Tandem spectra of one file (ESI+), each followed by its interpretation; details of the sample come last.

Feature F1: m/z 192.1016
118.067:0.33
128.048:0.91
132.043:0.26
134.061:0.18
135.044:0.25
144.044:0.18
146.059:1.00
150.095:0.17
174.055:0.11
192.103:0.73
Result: The ion is C11H14NO2+. This scan alone may not settle the call. (p = 0.98). Retention 2.3 min.
Annotated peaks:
128.048: C9H6N+
135.044: C8H7O2+
144.044: C9H6NO+
146.059: C9H8NO+
192.103: precursor

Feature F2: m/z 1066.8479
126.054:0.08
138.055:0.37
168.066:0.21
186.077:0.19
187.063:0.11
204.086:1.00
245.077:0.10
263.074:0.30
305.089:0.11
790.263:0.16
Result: Fragments with one fitting formula: 168.066 C8H10NO3+. Retention 2.5 min.

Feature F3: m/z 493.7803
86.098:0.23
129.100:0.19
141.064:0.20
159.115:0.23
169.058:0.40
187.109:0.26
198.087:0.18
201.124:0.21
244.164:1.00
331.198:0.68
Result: No confident match or formula. Retention 3.0 min.

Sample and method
Organism or sample type: Mus musculus
MS platform: impact
Extract: methanol-water (1:1)
Material: caecum tissue
Method: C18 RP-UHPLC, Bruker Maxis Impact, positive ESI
Health: healthy
Dataset: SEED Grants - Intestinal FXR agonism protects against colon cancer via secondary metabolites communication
Tags: SEED Grants, Mouse, GNPS, Metabolomics
